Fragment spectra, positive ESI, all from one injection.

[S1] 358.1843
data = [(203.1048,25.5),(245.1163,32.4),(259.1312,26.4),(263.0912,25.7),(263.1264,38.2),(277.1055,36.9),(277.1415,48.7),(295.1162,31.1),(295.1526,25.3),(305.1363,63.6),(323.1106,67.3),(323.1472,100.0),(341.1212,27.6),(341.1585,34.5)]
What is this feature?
Ion C17H28NO7+, likely [M+NH4]+ of C17H24O7; structure open. tR 5.0 min.
Fragment ions: 341.1585 C17H25O7+ (NH3 lost); 323.1472 C17H23O6+ (H2O + NH3 lost); 305.1363 C17H21O5+ (2 H2O + NH3 lost); 295.1526 C16H23O5+ (CH5NO2 lost); 295.1162 C15H19O6+ (C2H9NO lost); 277.1415 C16H21O4+ (CH7NO3 lost); 277.1055 C15H17O5+ (C2H11NO2 lost); 263.1264 C15H19O4+ (C2H9NO3 lost); 263.0912 C14H15O5+ (C3H13NO2 lost); 259.1312 C16H19O3+ (CH9NO4 lost); 245.1163 C15H17O3+

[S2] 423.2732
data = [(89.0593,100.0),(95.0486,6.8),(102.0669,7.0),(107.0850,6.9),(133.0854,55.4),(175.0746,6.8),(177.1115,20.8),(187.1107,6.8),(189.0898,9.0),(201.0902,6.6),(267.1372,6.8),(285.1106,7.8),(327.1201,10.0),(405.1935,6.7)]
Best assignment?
Small ions: 133.0854 C6H13O3+, 107.0850 C8H11+, 95.0486 C6H7O+, 89.0593 C4H9O2+. Possible markers: 133.0854 (polyethylene glycol unit), 89.0593 (polyethylene glycol unit). Candidate ion formulas, none certain: C24H39O6+ 0.28. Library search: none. tR 5.2 min.

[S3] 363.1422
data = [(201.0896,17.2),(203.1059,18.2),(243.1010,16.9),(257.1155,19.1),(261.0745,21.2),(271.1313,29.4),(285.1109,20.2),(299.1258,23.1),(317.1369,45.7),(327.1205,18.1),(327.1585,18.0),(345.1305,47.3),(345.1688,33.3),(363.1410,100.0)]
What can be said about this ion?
Ion C19H23O7+, likely [M+H]+ of C19H22O7; structure open. tR 5.6 min.
Fragment ions: 363.1410 C19H23O7+ (precursor); 327.1205 C19H19O5+ (2 H2O lost); 317.1369 C18H21O5+ (CH2O2 lost); 299.1258 C18H19O4+ (CH2O2 + H2O lost); 285.1109 C17H17O4+ (C2H6O3 lost); 271.1313 C17H19O3+ (C2H4O4 lost); 261.0745 C14H13O5+; 257.1155 C16H17O3+; 243.1010 C15H15O3+; 203.1059 C13H15O2+; 201.0896 C13H13O2+

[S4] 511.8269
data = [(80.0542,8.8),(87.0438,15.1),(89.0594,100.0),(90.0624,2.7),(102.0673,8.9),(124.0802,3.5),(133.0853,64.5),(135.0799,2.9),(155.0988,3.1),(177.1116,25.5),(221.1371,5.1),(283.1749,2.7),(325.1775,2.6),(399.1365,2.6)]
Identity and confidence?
Small ions: 133.0853 C6H13O3+, 89.0594 C4H9O2+, 87.0438 C4H7O2+. Possible markers: 133.0853 (polyethylene glycol unit), 89.0594 (polyethylene glycol unit). Formula: undetermined. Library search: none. tR 5.5 min.

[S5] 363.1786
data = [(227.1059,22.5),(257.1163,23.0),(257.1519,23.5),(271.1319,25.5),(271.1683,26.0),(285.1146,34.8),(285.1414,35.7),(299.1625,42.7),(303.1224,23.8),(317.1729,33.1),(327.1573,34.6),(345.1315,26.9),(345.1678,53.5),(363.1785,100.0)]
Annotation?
Ion C20H27O6+, likely [M+H]+ of C20H26O6; structure open. tR 6.4 min.
Fragment ions: 363.1785 C20H27O6+ (precursor); 345.1678 C20H25O5+ (H2O lost); 327.1573 C20H23O4+ (2 H2O lost); 317.1729 C19H25O4+ (CH2O2 lost); 303.1224 C17H19O5+ (C3H8O lost); 299.1625 C19H23O3+ (CH2O2 + H2O lost); 271.1683 C18H23O2+ (C2H4O4 lost); 271.1319 C17H19O3+ (C3H8O3 lost); 257.1519 C17H21O2+; 257.1163 C16H17O3+; 227.1059 C15H15O2+

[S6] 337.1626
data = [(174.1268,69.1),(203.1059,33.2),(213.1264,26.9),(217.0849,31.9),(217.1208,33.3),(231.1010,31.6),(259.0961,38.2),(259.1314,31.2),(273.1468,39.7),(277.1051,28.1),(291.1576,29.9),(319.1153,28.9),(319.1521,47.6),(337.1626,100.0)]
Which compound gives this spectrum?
Ion C18H25O6+, likely [M+H]+ of C18H24O6; structure open. tR 5.6 min.
Fragment ions: 337.1626 C18H25O6+ (precursor); 319.1521 C18H23O5+ (H2O lost); 291.1576 C17H23O4+ (CH2O2 lost); 277.1051 C15H17O5+ (C3H8O lost); 273.1468 C17H21O3+ (CH2O2 + H2O lost); 259.1314 C16H19O3+ (C2H6O3 lost); 259.0961 C15H15O4+ (C3H10O2 lost); 231.1010 C14H15O3+; 217.1208 C14H17O2+; 217.0849 C13H13O3+; 213.1264 C15H17O+; 203.1059 C13H15O2+

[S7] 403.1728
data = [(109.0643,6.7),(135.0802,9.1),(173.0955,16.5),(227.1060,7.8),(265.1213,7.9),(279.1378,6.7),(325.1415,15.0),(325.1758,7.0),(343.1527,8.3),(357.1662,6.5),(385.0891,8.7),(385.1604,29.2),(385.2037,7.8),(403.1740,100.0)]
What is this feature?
Ion C22H27O7+, likely [M+H]+ of C22H26O7; structure open. tR 6.4 min.
Ranked candidates for C22H26O7 [M+H]+: CC(=O)OC1=CC(C)C2CC3OC(=O)CC4C(C)=C(O)C(=O)C(C2(C)C1=O)C34C, p=0.08; COC1=CC(C)C2CC3OC(=O)CC4C(C=O)=C(OC)C(=O)C(C2(C)C1=O)C34C (in silico), p=0.05; C=C1C(=O)C23C(=O)C(O)C4C(C)(C)C5OCC4(C(=O)C5=COC)C2CCC1C3O, p=0.04; C=C(C)C1CC(=O)C2(C(=O)OC)C(OC)C(=O)C3=C(C)CC4OC(=O)C(C34)C2C1, p=0.03; not listed, p=0.80
Fragment ions: 403.1740 C22H27O7+ (precursor); 343.1527 C20H23O5+ (C2H4O2 lost); 325.1415 C20H21O4+ (C2H6O3 lost); 279.1378 C19H19O2+; 265.1213 C18H17O2+; 227.1060 C15H15O2+; 173.0955 C12H13O+; 135.0802 C9H11O+; 109.0643 C7H9O+

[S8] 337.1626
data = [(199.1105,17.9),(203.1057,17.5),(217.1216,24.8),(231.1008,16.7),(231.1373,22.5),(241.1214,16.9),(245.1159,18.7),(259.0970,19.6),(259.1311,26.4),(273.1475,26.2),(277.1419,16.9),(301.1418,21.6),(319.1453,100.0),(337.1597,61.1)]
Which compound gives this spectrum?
Mass differences fit 2 H2O to 301.1418, C2H4O2 to 277.1419, CH2O2 + H2O to 273.1475. Formula: undetermined. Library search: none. tR 6.0 min.

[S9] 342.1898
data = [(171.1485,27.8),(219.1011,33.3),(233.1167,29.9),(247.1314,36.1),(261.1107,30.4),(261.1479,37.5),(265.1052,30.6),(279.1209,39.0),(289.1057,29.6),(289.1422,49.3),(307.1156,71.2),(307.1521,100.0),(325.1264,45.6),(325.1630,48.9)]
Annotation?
Probably not a sample metabolite as such: calcium adduct ion, CaC11H32N3O6+. tR 5.5 min.

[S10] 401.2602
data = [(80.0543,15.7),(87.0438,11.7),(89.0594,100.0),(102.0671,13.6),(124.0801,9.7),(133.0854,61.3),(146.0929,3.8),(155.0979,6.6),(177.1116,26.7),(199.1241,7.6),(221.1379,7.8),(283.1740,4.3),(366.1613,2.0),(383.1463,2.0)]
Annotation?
Small ions: 133.0854 C6H13O3+, 89.0594 C4H9O2+, 87.0438 C4H7O2+. Possible markers: 133.0854 (polyethylene glycol unit), 89.0594 (polyethylene glycol unit). Formula: undetermined. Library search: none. tR 5.0 min.

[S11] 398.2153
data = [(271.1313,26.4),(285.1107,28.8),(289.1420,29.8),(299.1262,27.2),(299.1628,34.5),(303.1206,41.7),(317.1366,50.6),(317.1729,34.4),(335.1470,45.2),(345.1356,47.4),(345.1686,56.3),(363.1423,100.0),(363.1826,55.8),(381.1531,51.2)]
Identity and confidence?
Ion C20H32NO7+, likely [M+NH4]+ of C20H28O7; structure open. tR 5.4 min.

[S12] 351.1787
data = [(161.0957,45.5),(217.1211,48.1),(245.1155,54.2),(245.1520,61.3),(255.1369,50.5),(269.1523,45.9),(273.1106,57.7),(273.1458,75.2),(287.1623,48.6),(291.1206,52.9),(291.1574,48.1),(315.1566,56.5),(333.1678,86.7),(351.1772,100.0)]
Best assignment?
Ion C19H27O6+, likely [M+H]+ of C19H26O6; structure open. tR 6.4 min.
Fragment ions: 351.1772 C19H27O6+ (precursor); 333.1678 C19H25O5+ (H2O lost); 315.1566 C19H23O4+ (2 H2O lost); 291.1574 C17H23O4+ (C2H4O2 lost); 291.1206 C16H19O5+ (C3H8O lost); 287.1623 C18H23O3+ (CH2O2 + H2O lost); 273.1106 C16H17O4+ (C3H10O2 lost); 269.1523 C18H21O2+ (CH6O4 lost); 255.1369 C17H19O2+ (C2H8O4 lost); 245.1520 C16H21O2+; 245.1155 C15H17O3+; 217.1211 C14H17O2+; 161.0957 C11H13O+

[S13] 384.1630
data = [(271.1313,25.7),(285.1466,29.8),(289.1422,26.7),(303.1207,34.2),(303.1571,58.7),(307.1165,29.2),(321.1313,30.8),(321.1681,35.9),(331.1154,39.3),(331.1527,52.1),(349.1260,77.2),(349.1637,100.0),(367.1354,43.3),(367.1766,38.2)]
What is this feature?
Ion C18H26NO8+, likely [M+NH4]+ of C18H22O8; structure open. tR 5.4 min.
Fragment ions: 349.1260 C18H21O7+ (H2O + NH3 lost); 331.1154 C18H19O6+ (2 H2O + NH3 lost); 321.1313 C17H21O6+ (CH5NO2 lost); 307.1165 C16H19O6+ (C2H7NO2 lost); 303.1207 C17H19O5+ (CH7NO3 lost); 289.1422 C17H21O4+ (CH5NO4 lost); 271.1313 C17H19O3+

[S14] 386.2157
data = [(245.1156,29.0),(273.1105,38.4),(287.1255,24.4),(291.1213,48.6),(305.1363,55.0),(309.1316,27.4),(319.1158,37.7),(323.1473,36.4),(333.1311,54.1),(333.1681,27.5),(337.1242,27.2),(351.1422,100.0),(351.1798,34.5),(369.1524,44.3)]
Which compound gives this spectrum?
Ion C19H32NO7+, likely [M+NH4]+ of C19H28O7; structure open. tR 5.2 min.
Fragment ions: 351.1798 C19H27O6+ (H2O + NH3 lost); 333.1681 C19H25O5+ (2 H2O + NH3 lost); 323.1473 C17H23O6+ (C2H9NO lost); 309.1316 C16H21O6+ (C3H11NO lost); 305.1363 C17H21O5+ (C2H11NO2 lost); 291.1213 C16H19O5+ (C3H13NO2 lost); 287.1255 C17H19O4+ (C2H13NO3 lost); 273.1105 C16H17O4+

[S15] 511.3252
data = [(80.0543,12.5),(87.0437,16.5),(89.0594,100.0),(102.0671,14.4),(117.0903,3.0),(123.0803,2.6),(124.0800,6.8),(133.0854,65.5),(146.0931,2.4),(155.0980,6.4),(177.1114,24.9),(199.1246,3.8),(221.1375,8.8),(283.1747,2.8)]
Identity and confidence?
Small ions: 133.0854 C6H13O3+, 89.0594 C4H9O2+, 87.0437 C4H7O2+. Possible markers: 133.0854 (polyethylene glycol unit), 89.0594 (polyethylene glycol unit). Candidate ion formulas, none certain: C28H47O8+ 0.21. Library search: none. tR 5.5 min.

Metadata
Source given for the study: environmental samples
Mass spectrometer: Q Exactive
Material: soil dissolved organic matter
Method: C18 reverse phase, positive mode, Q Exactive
Setting: Amazon rain-forest soil
Extract: solid phase extraction (PPL), methanol
Title: Soil DOM
